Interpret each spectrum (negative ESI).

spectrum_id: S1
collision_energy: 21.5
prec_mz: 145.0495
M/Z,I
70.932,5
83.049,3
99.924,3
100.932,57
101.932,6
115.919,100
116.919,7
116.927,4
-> Likely inorganic or metal-containing ion. Confidence 0.80. The spectrum may be mixed. Observed at 583 s.

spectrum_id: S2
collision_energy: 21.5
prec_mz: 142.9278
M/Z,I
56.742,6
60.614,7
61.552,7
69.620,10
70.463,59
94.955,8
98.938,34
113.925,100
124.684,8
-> Likely inorganic or metal-containing ion. A better scan would help confirm this. Confidence 0.78. Observed at 583 s.

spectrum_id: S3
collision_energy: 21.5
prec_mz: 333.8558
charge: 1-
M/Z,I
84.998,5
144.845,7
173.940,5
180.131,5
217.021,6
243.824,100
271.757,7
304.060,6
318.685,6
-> Likely inorganic or metal-containing ion. Confidence 0.65. Observed at 583 s.

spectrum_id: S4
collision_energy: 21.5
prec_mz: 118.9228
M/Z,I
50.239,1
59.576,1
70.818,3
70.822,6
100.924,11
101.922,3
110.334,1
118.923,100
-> Likely inorganic or metal-containing ion. A better scan would help confirm this. Confidence 0.78. The spectrum may be mixed. Observed at 584 s.

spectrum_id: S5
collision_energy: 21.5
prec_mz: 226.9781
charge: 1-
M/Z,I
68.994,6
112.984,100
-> Likely inorganic or metal-containing ion. A better scan would help confirm this. Confidence 0.78. Observed at 584 s.

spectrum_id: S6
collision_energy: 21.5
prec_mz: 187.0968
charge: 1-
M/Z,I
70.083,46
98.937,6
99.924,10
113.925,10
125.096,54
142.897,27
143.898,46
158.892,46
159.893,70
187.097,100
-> Likely inorganic or metal-containing ion. A better scan would help confirm this. Confidence 0.78. Observed at 584 s.

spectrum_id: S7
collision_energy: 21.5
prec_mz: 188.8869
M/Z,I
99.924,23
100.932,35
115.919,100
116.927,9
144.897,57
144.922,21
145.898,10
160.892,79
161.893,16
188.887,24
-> Likely inorganic or metal-containing ion. Confidence 0.80. Observed at 585 s.

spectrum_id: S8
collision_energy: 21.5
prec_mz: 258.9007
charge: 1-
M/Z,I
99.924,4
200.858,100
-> Likely inorganic or metal-containing ion. A better scan would help confirm this. Confidence 0.78. Observed at 585 s.

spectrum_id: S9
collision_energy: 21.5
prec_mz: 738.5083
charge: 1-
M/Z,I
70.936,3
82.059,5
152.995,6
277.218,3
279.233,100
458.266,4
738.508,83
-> C41H73NO8P-; most likely C41H74NO8P as [M-H]-. No structure assigned. Likely class: Glycerophospholipids. Confidence 0.99. Observed at 585 s.
Structure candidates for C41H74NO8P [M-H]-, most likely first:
- LNAPE 18:2/N-18:2, CCCCCC=CCC=CCCCCCCCC(=O)NCCOP(=O)(O)OCC(O)COC(=O)CCCCCCCC=CCC=CCCCCC 0.30
- none of these 0.70
Annotated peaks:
- 279.233 C18H31O2-
- 458.266 C23H41NO6P-
- 738.508 C41H73NO8P- precursor

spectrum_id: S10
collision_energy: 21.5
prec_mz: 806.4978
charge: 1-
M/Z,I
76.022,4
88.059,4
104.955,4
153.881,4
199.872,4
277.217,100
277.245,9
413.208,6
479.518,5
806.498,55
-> Probably PS 38:6, C44H74NO10P, as [M-H]-. Confidence 0.80. Observed at 586 s.
Annotated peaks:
- 277.217 C18H29O2-
- 413.208 C21H34O6P-
- 806.498 C44H73NO10P- precursor

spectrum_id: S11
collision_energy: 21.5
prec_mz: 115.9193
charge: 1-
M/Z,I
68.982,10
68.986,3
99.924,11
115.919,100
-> Likely inorganic or metal-containing ion. Confidence 0.80. Observed at 586 s.

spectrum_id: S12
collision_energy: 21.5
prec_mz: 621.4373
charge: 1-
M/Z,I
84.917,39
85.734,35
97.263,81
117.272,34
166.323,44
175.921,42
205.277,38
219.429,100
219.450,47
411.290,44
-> Ion formula probably C36H61O8-. A better scan would help confirm this. Much of the strong signal is not assigned to this ion. Observed at 586 s.

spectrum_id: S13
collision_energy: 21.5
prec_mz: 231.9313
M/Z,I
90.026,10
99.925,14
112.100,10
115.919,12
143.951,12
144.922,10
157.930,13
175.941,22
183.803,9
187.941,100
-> Likely inorganic or metal-containing ion. Confidence 0.80. Observed at 588 s.

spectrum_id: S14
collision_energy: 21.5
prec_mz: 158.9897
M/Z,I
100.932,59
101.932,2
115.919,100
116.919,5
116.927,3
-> Likely inorganic or metal-containing ion. Confidence 0.80. The spectrum may be mixed. Observed at 589 s.

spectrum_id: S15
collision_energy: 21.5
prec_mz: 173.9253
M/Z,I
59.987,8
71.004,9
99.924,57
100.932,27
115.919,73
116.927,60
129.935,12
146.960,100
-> Likely inorganic or metal-containing ion. Confidence 0.80. Observed at 590 s.

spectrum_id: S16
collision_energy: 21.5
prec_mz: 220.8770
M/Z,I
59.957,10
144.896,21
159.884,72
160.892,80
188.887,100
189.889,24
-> Likely inorganic or metal-containing ion. Confidence 0.80. Observed at 590 s.

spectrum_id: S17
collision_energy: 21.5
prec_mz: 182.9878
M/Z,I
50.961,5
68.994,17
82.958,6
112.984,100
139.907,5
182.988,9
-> Likely inorganic or metal-containing ion. A better scan would help confirm this. Confidence 0.78. Observed at 591 s.

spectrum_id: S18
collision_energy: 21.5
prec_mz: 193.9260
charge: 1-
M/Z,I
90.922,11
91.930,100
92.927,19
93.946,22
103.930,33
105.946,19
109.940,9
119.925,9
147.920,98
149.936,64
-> Likely inorganic or metal-containing ion. Confidence 0.80. Observed at 592 s.

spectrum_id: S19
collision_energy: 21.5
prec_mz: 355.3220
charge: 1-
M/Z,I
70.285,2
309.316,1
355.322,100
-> Ion formula C22H43O3-; adduct and structure open. A better scan would help confirm this. Observed at 593 s.

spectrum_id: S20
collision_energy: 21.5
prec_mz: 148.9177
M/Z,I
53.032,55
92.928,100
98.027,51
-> Likely inorganic or metal-containing ion. A better scan would help confirm this. Confidence 0.78. Observed at 593 s.

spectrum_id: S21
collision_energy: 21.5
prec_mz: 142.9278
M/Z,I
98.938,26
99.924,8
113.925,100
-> Likely inorganic or metal-containing ion. Confidence 0.80. Observed at 594 s.

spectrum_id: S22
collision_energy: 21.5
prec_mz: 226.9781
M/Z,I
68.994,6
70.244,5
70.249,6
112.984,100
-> Likely inorganic or metal-containing ion. A better scan would help confirm this. Confidence 0.77. Observed at 594 s.

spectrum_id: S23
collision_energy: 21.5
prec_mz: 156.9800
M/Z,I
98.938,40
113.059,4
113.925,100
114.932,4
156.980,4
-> Likely inorganic or metal-containing ion. Confidence 0.80. Observed at 595 s.

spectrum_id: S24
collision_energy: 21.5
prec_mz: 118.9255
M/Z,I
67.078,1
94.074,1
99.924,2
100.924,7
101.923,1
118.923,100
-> Likely inorganic or metal-containing ion. Confidence 0.65. Observed at 595 s.

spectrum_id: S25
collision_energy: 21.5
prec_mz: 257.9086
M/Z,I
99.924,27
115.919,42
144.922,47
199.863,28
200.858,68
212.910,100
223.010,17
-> Likely inorganic or metal-containing ion. Confidence 0.80. Observed at 595 s.

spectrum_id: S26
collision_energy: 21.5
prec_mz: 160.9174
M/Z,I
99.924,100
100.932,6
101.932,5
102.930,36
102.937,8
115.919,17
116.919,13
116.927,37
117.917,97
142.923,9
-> Likely inorganic or metal-containing ion. Confidence 0.80. The spectrum may be mixed. Observed at 596 s.

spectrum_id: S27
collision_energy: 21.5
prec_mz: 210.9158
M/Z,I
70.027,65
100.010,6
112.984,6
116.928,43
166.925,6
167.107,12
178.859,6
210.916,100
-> Likely inorganic or metal-containing ion. A better scan would help confirm this. Confidence 0.78. Observed at 597 s.

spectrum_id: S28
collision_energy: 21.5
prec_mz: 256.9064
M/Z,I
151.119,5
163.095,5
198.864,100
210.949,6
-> Likely inorganic or metal-containing ion. A better scan would help confirm this. Confidence 0.78. Observed at 597 s.

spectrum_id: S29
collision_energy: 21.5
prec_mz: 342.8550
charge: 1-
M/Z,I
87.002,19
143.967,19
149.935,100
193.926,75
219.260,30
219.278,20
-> Likely inorganic or metal-containing ion. Confidence 0.80. Observed at 597 s.

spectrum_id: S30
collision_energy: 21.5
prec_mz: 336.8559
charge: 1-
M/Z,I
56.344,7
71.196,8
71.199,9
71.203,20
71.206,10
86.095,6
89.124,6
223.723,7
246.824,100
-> Likely inorganic or metal-containing ion. A better scan would help confirm this. Confidence 0.78. Observed at 597 s.

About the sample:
Species: Solanum lycopersicum
Acquired on: Thermo Q Exactive Plus Orbitrap
Preparation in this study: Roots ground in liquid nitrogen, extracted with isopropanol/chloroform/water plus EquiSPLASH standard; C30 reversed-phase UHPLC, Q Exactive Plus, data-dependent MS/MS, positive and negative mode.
Treatment: hypoxia (48 h waterlogging)
Material: roots
Strain: Moneymaker
Extract: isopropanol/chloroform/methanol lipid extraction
Method: C30 reversed phase, negative mode
Data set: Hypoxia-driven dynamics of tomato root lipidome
